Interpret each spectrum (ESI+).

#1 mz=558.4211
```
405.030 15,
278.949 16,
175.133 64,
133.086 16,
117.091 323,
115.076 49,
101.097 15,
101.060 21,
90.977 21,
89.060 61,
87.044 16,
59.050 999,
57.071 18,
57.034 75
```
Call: Tentatively PPG (9), CC(O)COC(C)COC(C)COC(C)COC(C)COC(C)COC(C)COC(C)COC(C)CO (C27H56O10, [M+NH4]+). Likely class: Organooxygen compounds. Confidence 0.58. Eluted at 46.8 min.
Annotated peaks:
- 57.034 = C3H5O+
- 59.050 = C3H7O+
- 89.060 = C4H9O2+
- 115.076 = C6H11O2+
- 117.091 = C6H13O2+
- 175.133 = C9H19O3+
Ranked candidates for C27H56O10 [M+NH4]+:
- PPG (9), CC(O)COC(C)COC(C)COC(C)COC(C)COC(C)COC(C)COC(C)COC(C)CO, p=58%
- other, p=42%

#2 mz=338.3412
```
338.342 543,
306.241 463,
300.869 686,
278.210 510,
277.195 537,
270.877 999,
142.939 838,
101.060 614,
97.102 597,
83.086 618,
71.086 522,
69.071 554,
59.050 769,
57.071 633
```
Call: Composition C22H44NO+; not identified further. Confidence 0.98. Eluted at 46.6 min.
Annotated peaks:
- 57.071 = C4H9+
- 59.050 = C3H7O+
- 69.071 = C5H9+
- 71.086 = C5H11+
- 83.086 = C6H11+
- 97.102 = C7H13+
- 338.342 = C22H44NO+ precursor

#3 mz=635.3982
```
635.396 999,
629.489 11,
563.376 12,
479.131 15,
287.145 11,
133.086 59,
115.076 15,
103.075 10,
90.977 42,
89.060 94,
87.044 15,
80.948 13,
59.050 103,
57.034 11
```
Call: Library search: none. No confident formula. Low-mass fragments fit 115.076 C6H11O2+, 103.075 C5H11O2+, 89.060 C4H9O2+, 87.044 C4H7O2+. Eluted at 46.9 min.

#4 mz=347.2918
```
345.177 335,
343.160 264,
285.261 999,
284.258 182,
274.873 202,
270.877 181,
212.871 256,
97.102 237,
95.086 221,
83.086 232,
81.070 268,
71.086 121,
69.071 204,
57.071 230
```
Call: Composition C21H40NaO2+; not identified further. Another ion of the same compound would help confirm this. Eluted at 46.7 min.

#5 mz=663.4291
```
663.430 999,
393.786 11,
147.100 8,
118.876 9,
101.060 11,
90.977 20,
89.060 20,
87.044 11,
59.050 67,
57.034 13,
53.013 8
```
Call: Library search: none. No confident formula. Low-mass fragments fit 101.060 C5H9O2+, 89.060 C4H9O2+, 87.044 C4H7O2+. Eluted at 46.8 min.

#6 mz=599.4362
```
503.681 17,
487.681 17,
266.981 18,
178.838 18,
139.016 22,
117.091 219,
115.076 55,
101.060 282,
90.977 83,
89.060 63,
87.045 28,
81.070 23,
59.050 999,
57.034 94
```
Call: Tentatively CC(O)COC(C)COC(C)COC(C)COC(C)COCC(C)OCC(C)OCC(C)OCC(C)OCC(C)O or a related isomer (C30H62O11, [M+H]+). Likely class: Organooxygen compounds. Confidence 0.52. Eluted at 46.7 min.
Annotated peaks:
- 57.034 = C3H5O+
- 59.050 = C3H7O+
- 89.060 = C4H9O2+
- 101.060 = C5H9O2+
- 115.076 = C6H11O2+
- 117.091 = C6H13O2+
Ranked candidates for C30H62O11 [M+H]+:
- PPG (10), CC(O)COC(C)COC(C)COC(C)COC(C)COC(C)COC(C)COC(C)COC(C)COC(C)CO, p=30%
- CC(O)COC(C)COC(C)COC(C)COC(C)COCC(C)OCC(C)OCC(C)OCC(C)OCC(C)O, p=13%
- other, p=57%

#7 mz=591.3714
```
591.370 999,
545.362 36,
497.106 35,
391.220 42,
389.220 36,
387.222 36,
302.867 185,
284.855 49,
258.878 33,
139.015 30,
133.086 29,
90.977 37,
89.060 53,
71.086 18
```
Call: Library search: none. No confident formula. Low-mass fragments fit 89.060 C4H9O2+, 71.086 C5H11+. Eluted at 46.9 min.

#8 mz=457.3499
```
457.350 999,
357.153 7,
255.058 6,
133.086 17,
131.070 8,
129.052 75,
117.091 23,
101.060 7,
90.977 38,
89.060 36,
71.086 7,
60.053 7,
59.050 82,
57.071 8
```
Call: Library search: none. No confident formula. Low-mass fragments fit 133.086 C6H13O3+, 131.070 C6H11O3+, 117.091 C6H13O2+, 101.060 C5H9O2+, 89.060 C4H9O2+, 71.086 C5H11+. Eluted at 46.9 min.

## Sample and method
Sample origin: Bathymodiolus gladius
Acquired on: Q Exactive
Preparation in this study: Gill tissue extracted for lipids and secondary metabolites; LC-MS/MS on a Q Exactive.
Material: gill tissue
Project: Bathymodiolus comp
